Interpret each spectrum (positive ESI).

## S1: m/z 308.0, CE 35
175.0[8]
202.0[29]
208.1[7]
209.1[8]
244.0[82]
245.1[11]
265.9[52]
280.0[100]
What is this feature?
Likely inorganic or metal-containing ion. A better scan would help confirm this. Observed at 3311 s.

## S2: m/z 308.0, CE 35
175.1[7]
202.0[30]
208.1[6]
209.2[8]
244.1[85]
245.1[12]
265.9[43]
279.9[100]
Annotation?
Likely inorganic or metal-containing ion. A better scan would help confirm this. Observed at 3310 s.

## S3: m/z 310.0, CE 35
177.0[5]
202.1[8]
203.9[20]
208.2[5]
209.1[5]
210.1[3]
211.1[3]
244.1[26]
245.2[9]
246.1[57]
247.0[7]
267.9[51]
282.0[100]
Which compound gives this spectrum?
Likely inorganic or metal-containing ion. A better scan would help confirm this. Observed at 3314 s.

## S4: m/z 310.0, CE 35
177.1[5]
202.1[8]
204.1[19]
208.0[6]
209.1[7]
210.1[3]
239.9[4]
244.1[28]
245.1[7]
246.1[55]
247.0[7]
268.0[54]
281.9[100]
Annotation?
Likely inorganic or metal-containing ion. A better scan would help confirm this. Observed at 3311 s.

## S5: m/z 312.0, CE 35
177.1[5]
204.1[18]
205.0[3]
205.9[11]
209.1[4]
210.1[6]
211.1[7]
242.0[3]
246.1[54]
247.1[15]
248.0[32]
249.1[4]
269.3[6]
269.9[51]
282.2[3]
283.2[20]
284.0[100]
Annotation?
Likely inorganic or metal-containing ion. A better scan would help confirm this. Observed at 3313 s.

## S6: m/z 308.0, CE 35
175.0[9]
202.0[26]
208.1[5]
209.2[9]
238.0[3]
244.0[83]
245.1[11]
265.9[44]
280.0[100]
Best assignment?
Likely inorganic or metal-containing ion. A better scan would help confirm this. Observed at 3313 s.

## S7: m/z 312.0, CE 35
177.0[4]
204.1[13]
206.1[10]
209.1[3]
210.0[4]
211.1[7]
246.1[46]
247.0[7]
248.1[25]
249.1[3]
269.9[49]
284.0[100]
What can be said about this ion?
Likely inorganic or metal-containing ion. A better scan would help confirm this. Observed at 3311 s.

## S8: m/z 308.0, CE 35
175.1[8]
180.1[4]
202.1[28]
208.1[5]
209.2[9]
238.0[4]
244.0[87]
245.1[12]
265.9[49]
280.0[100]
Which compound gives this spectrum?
Likely inorganic or metal-containing ion. Observed at 3309 s.

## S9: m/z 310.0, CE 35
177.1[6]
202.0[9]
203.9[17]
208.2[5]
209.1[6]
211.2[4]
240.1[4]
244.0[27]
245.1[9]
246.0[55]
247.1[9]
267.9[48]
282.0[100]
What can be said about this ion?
Likely inorganic or metal-containing ion. A better scan would help confirm this. Observed at 3313 s.

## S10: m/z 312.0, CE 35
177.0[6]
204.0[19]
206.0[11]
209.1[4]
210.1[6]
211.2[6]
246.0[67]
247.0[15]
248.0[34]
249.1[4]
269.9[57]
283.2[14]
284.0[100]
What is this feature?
Likely inorganic or metal-containing ion. A better scan would help confirm this. Observed at 3312 s.

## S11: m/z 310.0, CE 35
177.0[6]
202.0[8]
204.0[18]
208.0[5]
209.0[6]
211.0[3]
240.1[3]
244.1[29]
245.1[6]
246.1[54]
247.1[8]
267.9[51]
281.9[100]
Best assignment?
Likely inorganic or metal-containing ion. A better scan would help confirm this. Observed at 3310 s.

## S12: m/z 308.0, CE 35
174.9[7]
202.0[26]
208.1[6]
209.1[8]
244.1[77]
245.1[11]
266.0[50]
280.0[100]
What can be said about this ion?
Likely inorganic or metal-containing ion. A better scan would help confirm this. Observed at 3314 s.

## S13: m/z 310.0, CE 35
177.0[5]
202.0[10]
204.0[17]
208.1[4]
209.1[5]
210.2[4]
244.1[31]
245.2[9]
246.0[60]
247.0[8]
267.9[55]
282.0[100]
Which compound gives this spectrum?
Likely inorganic or metal-containing ion. A better scan would help confirm this. Observed at 3308 s.

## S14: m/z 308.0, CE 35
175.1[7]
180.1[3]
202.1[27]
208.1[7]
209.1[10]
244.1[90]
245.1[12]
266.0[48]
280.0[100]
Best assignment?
Likely metal adduct ion. Observed at 3306 s.

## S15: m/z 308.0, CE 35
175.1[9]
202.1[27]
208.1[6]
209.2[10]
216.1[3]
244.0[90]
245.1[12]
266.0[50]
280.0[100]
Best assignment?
Likely inorganic or metal-containing ion. A better scan would help confirm this. Observed at 3307 s.

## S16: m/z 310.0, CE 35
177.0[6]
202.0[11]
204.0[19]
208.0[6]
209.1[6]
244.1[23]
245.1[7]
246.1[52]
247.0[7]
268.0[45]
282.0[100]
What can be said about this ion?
Likely inorganic or metal-containing ion. A better scan would help confirm this. Observed at 3306 s.

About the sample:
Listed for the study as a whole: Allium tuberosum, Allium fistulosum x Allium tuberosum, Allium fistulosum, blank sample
Mass spectrometer: LTQ-FT (Thermo Fisher Scientific)
Sample metadata: organism: Allium fistulosum; cultivar: Nissatonegi; tissue: leaf
Dataset: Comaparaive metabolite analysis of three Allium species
